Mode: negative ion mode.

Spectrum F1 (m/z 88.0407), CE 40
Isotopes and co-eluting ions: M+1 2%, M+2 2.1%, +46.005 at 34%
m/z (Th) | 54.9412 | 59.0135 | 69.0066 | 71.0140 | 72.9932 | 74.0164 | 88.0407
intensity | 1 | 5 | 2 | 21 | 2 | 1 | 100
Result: Likely formula C3H7NO2 ([M-H]-, ion C3H6NO2-). RT 928 s.
Structure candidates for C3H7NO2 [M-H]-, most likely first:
- 0.27 Alanine, CC(N)C(=O)O
- 0.07 beta-Alanine, NCCC(=O)O
- 0.66 other
Peak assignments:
- 88.0407: C3H6NO2- precursor
- 71.0140: C3H3O2- loss of NH3
- 59.0135: C2H3O2- loss of CH3N

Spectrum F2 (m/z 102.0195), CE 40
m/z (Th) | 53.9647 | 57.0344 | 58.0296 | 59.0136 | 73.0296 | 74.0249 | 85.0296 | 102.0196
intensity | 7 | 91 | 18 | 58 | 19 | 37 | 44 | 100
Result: The ion is C3H4NO3-. RT 929 s.

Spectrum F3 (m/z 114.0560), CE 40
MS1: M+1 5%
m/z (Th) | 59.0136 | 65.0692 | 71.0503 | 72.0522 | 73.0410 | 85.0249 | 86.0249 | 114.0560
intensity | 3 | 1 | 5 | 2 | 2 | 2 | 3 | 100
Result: Likely formula C5H9NO2 ([M-H]-, ion C5H8NO2-). RT 930 s.
Structure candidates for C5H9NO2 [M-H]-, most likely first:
- 0.05 Proline, O=C(O)C1CCCN1
- 0.03 3-methyl-2-oxobutanamide, CC(C)C(=O)C(N)=O
- 0.03 CC1(C)C(=O)NC1O (in silico)
- 0.89 other
Peak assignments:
- 114.0560: C5H8NO2- precursor
- 86.0249: C3H4NO2- loss of C2H4
- 71.0503: C4H7O- loss of HNCO
- 59.0136: C2H3O2- loss of C3H5N

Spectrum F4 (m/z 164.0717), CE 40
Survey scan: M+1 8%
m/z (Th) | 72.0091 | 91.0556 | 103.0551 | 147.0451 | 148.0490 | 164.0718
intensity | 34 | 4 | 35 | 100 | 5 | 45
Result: [M-H]- of C9H11NO2, probably Phenylalanine, NC(Cc1ccccc1)C(=O)O. Class: Carboxylic acids and derivatives. RT 934 s.
Structure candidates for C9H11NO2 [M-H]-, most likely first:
- 0.74 Phenylalanine, NC(Cc1ccccc1)C(=O)O
- 0.26 other
Peak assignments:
- 164.0718: C9H10NO2- precursor
- 147.0451: C9H7O2- loss of NH3
- 103.0551: C8H7- loss of CH3NO2
- 91.0556: C7H7- from *Cc1ccccc1
- 72.0091: C2H2NO2- loss of C7H8

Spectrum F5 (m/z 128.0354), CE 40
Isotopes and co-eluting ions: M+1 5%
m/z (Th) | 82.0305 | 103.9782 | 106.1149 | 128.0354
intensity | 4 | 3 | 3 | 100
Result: The ion is C5H6NO3-. RT 935 s.

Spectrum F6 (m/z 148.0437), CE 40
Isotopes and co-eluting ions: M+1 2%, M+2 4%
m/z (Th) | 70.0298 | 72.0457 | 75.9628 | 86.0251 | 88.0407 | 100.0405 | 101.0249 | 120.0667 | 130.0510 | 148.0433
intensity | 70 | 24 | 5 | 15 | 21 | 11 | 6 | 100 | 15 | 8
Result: The ion is C5H10NO2S-. Class: Carboxylic acids and derivatives. RT 938 s.
Peak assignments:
- 148.0433: C5H10NO2S- precursor
- 100.0405: C4H6NO2- loss of CH4S
- 88.0407: C3H6NO2- loss of C2H4S
- 86.0251: C3H4NO2- loss of C2H6S
- 72.0457: C3H6NO- loss of C2H4OS
- 70.0298: C3H4NO- loss of C2H6OS

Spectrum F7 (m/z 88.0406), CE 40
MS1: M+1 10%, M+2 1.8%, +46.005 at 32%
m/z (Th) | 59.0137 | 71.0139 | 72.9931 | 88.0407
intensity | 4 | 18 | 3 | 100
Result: Likely formula C3H7NO2 ([M-H]-, ion C3H6NO2-). RT 940 s.
Structure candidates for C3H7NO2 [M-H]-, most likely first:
- 0.27 Alanine, CC(N)C(=O)O
- 0.07 beta-Alanine, NCCC(=O)O
- 0.66 other
Peak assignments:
- 88.0407: C3H6NO2- precursor
- 71.0139: C3H3O2- loss of NH3
- 59.0137: C2H3O2- loss of CH3N

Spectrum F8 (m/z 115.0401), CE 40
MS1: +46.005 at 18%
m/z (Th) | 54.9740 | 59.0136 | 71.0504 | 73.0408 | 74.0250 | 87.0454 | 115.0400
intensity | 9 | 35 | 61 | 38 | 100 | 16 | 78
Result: Likely formula C5H8O3 ([M-H]-, ion C5H7O3-). RT 942 s.

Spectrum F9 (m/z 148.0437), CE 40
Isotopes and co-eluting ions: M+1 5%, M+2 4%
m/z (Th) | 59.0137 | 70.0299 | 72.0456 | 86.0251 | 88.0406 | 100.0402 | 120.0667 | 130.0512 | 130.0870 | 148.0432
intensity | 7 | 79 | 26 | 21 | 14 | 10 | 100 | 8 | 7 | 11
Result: The ion is C5H10NO2S-. Class: Carboxylic acids and derivatives. RT 950 s.
Peak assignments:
- 148.0432: C5H10NO2S- precursor
- 100.0402: C4H6NO2- loss of CH4S
- 88.0406: C3H6NO2- loss of C2H4S
- 86.0251: C3H4NO2- loss of C2H6S
- 72.0456: C3H6NO- loss of C2H4OS
- 70.0299: C3H4NO- loss of C2H6OS
- 59.0137: C2H3O2- loss of C3H7NS

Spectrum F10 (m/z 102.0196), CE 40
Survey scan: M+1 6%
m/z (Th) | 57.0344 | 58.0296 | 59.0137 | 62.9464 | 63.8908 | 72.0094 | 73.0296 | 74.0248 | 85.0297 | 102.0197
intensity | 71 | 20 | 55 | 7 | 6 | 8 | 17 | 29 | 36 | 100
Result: The ion is C3H4NO3-. RT 950 s.

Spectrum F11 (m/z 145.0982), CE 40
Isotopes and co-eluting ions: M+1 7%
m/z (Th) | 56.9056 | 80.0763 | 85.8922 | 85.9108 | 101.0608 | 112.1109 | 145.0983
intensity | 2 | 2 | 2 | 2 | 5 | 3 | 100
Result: Likely formula C6H14N2O2 ([M-H]-, ion C6H13N2O2-). RT 952 s.

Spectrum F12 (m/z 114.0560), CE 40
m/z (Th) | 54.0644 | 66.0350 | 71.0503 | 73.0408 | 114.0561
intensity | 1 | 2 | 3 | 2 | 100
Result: Likely formula C5H9NO2 ([M-H]-, ion C5H8NO2-). RT 954 s.
Peak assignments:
- 114.0561: C5H8NO2- precursor
- 71.0503: C4H7O- loss of HNCO
- 66.0350: C4H4N- loss of CH4O2

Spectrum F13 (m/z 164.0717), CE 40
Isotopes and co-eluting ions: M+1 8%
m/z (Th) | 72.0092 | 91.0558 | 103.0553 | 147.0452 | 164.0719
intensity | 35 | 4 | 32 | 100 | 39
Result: [M-H]- of C9H11NO2, probably Phenylalanine, NC(Cc1ccccc1)C(=O)O. Class: Carboxylic acids and derivatives. RT 957 s.
Structure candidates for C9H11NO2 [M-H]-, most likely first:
- 0.74 Phenylalanine, NC(Cc1ccccc1)C(=O)O
- 0.26 other
Peak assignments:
- 164.0719: C9H10NO2- precursor
- 147.0452: C9H7O2- loss of NH3
- 103.0553: C8H7- loss of CH3NO2
- 91.0558: C7H7- from *Cc1ccccc1
- 72.0092: C2H2NO2- loss of C7H8

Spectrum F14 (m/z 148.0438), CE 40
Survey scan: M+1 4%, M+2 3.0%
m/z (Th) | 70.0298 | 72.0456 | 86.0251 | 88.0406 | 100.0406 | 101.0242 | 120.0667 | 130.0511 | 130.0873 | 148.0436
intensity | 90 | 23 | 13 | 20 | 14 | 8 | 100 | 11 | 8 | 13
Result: The ion is C5H10NO2S-. Class: Carboxylic acids and derivatives. RT 962 s.
Peak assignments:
- 148.0436: C5H10NO2S- precursor
- 100.0406: C4H6NO2- loss of CH4S
- 88.0406: C3H6NO2- loss of C2H4S
- 86.0251: C3H4NO2- loss of C2H6S
- 72.0456: C3H6NO- loss of C2H4OS
- 70.0298: C3H4NO- loss of C2H6OS

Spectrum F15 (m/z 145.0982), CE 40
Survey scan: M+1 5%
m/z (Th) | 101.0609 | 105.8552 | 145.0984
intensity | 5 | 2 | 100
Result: Likely formula C6H14N2O2 ([M-H]-, ion C6H13N2O2-). A better scan would help confirm this. RT 964 s.
Peak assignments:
- 145.0984: C6H13N2O2- precursor
- 101.0609: C5H9O2- loss of CH4N2

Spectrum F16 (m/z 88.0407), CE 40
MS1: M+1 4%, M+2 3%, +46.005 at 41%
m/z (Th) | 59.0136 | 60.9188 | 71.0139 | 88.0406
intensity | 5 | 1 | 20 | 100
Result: Likely formula C3H7NO2 ([M-H]-, ion C3H6NO2-). RT 964 s.
Peak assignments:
- 88.0406: C3H6NO2- precursor
- 71.0139: C3H3O2- loss of NH3
- 59.0136: C2H3O2- loss of CH3N

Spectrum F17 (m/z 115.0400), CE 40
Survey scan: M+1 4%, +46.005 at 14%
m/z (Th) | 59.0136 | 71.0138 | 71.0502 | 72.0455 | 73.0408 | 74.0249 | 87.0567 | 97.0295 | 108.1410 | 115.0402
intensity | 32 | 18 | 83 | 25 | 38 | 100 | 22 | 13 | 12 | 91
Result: Likely formula C5H8O3 ([M-H]-, ion C5H7O3-). RT 965 s.

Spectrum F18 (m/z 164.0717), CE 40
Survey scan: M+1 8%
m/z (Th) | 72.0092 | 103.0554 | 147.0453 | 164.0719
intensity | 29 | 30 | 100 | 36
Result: [M-H]- of C9H11NO2, probably Phenylalanine, NC(Cc1ccccc1)C(=O)O. Class: Carboxylic acids and derivatives. RT 969 s.
Structure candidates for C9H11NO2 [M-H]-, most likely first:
- 0.74 Phenylalanine, NC(Cc1ccccc1)C(=O)O
- 0.26 other
Peak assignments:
- 164.0719: C9H10NO2- precursor
- 147.0453: C9H7O2- loss of NH3
- 103.0554: C8H7- loss of CH3NO2
- 72.0092: C2H2NO2- loss of C7H8

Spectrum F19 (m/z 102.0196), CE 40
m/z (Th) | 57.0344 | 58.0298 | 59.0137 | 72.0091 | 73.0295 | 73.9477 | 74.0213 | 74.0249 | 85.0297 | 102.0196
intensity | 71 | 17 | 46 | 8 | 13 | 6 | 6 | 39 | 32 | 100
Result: The ion is C3H4NO3-. RT 976 s.

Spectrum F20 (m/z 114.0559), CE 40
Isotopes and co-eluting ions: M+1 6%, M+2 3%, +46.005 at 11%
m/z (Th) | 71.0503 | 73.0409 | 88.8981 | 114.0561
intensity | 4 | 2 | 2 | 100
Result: Likely formula C5H9NO2 ([M-H]-, ion C5H8NO2-). RT 977 s.

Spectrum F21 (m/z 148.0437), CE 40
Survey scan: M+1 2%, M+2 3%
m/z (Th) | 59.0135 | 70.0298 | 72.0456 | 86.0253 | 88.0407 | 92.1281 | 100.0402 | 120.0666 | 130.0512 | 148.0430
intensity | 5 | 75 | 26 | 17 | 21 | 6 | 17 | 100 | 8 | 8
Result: The ion is C5H10NO2S-. Class: Carboxylic acids and derivatives. RT 985 s.
Peak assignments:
- 148.0430: C5H10NO2S- precursor
- 100.0402: C4H6NO2- loss of CH4S
- 88.0407: C3H6NO2- loss of C2H4S
- 86.0253: C3H4NO2- loss of C2H6S
- 72.0456: C3H6NO- loss of C2H4OS
- 70.0298: C3H4NO- loss of C2H6OS
- 59.0135: C2H3O2- loss of C3H7NS

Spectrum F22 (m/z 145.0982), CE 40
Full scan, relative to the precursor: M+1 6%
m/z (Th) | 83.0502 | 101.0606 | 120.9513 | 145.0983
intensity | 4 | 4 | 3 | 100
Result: Likely formula C6H14N2O2 ([M-H]-, ion C6H13N2O2-). RT 987 s.
Peak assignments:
- 145.0983: C6H13N2O2- precursor
- 101.0606: C5H9O2- loss of CH4N2
- 83.0502: C5H7O- loss of CH6N2O

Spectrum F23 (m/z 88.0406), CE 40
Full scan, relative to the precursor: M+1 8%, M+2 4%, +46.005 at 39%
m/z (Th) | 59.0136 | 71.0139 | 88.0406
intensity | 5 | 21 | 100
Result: [M-H]- of C3H7NO2; a weak lead is Alanine, CC(N)C(=O)O or something close to it. Class: Carboxylic acids and derivatives. RT 987 s.
Structure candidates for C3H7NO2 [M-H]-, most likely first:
- 0.41 Alanine, CC(N)C(=O)O
- 0.06 beta-Alanine, NCCC(=O)O
- 0.53 other
Peak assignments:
- 88.0406: C3H6NO2- precursor
- 71.0139: C3H3O2- loss of NH3
- 59.0136: C2H3O2- loss of CH3N

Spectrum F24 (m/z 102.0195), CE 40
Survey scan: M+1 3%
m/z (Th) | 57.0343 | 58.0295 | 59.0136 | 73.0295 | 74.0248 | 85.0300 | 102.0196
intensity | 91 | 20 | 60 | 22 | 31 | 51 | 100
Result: The ion is C3H4NO3-. RT 987 s.

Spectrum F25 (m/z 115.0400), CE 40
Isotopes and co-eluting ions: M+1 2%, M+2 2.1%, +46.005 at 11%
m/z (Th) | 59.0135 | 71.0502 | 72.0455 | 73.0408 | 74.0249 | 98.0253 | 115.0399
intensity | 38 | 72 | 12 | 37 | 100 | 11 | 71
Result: Likely formula C5H8O3 ([M-H]-, ion C5H7O3-). RT 989 s.

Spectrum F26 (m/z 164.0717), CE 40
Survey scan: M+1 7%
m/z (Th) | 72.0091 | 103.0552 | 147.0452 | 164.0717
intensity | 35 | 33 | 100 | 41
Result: [M-H]- of C9H11NO2, probably Phenylalanine, NC(Cc1ccccc1)C(=O)O. Class: Carboxylic acids and derivatives. RT 992 s.
Structure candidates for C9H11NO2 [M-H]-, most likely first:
- 0.74 Phenylalanine, NC(Cc1ccccc1)C(=O)O
- 0.26 other
Peak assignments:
- 164.0717: C9H10NO2- precursor
- 147.0452: C9H7O2- loss of NH3
- 103.0552: C8H7- loss of CH3NO2
- 72.0091: C2H2NO2- loss of C7H8

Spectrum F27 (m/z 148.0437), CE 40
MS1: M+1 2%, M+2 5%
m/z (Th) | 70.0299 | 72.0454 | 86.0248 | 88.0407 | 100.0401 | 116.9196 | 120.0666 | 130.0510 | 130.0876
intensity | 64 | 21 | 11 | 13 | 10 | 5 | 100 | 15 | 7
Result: The ion is C5H10NO2S-. Class: Carboxylic acids and derivatives. RT 997 s.
Peak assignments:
- 100.0401: C4H6NO2- loss of CH4S
- 88.0407: C3H6NO2- loss of C2H4S
- 86.0248: C3H4NO2- loss of C2H6S
- 72.0454: C3H6NO- loss of C2H4OS
- 70.0299: C3H4NO- loss of C2H6OS

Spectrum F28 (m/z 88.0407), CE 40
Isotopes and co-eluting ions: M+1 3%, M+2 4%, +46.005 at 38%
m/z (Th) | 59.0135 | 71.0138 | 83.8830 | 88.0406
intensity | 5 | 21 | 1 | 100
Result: Likely formula C3H7NO2 ([M-H]-, ion C3H6NO2-). RT 999 s.
Structure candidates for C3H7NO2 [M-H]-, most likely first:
- 0.30 Alanine, CC(N)C(=O)O
- 0.70 other
Peak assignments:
- 88.0406: C3H6NO2- precursor
- 71.0138: C3H3O2- loss of NH3
- 59.0135: C2H3O2- loss of CH3N

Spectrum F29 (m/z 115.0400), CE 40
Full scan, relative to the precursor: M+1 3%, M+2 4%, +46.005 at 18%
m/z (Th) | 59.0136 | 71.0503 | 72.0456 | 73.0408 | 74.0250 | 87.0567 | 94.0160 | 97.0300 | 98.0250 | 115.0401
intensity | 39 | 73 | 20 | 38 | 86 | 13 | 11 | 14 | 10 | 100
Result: Likely formula C5H8O3 ([M-H]-, ion C5H7O3-). RT 1001 s.

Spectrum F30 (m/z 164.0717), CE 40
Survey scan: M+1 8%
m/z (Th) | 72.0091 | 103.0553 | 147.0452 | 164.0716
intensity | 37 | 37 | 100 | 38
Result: [M-H]- of C9H11NO2, probably Phenylalanine, NC(Cc1ccccc1)C(=O)O. Class: Carboxylic acids and derivatives. RT 1004 s.
Structure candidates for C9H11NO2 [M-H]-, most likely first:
- 0.73 Phenylalanine, NC(Cc1ccccc1)C(=O)O
- 0.27 other
Peak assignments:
- 164.0716: C9H10NO2- precursor
- 147.0452: C9H7O2- loss of NH3
- 103.0553: C8H7- loss of CH3NO2
- 72.0091: C2H2NO2- loss of C7H8

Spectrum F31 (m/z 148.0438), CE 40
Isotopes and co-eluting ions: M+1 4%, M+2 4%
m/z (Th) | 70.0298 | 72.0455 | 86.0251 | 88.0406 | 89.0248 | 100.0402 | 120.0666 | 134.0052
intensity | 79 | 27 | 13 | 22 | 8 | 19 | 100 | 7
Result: The ion is C5H10NO2S-. Class: Carboxylic acids and derivatives. RT 1009 s.
Peak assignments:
- 100.0402: C4H6NO2- loss of CH4S
- 88.0406: C3H6NO2- loss of C2H4S
- 86.0251: C3H4NO2- loss of C2H6S
- 72.0455: C3H6NO- loss of C2H4OS
- 70.0298: C3H4NO- loss of C2H6OS

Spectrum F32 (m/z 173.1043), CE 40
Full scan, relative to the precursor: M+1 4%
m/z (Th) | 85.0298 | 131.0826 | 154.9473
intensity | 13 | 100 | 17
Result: [M-H]- of C6H14N4O2, probably Arginine, NC(N)=NCCCC(N)C(=O)O. Class: Carboxylic acids and derivatives. RT 1009 s.
Structure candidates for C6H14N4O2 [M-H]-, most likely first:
- 0.90 Arginine, NC(N)=NCCCC(N)C(=O)O
- 0.10 other
Peak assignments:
- 131.0826: C5H11N2O2- loss of CH2N2
- 85.0298: C4H5O2- loss of C2H8N4

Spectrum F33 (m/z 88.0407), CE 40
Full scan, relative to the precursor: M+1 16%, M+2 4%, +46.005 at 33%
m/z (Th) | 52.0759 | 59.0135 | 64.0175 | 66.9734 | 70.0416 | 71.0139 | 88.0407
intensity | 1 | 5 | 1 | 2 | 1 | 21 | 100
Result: Neutral losses: NH3 to 71.0139. Fragments with one fitting formula: 71.0139 C3H3O2-, 59.0135 C2H3O2-. No formula scored well. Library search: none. RT 1011 s.

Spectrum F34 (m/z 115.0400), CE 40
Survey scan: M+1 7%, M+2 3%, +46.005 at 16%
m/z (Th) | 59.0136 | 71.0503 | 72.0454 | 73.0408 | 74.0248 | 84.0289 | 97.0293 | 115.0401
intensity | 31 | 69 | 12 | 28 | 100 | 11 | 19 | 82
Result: Likely formula C5H8O3 ([M-H]-, ion C5H7O3-). RT 1012 s.

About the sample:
Organism or sample type: Mus musculus
Instrument: Thermo Q Exactive Orbitrap
Run details: material: T cells; extract: 80% methanol; chromatography: HILIC; XBridge Amide (100 x 4.6mm,3.5um)
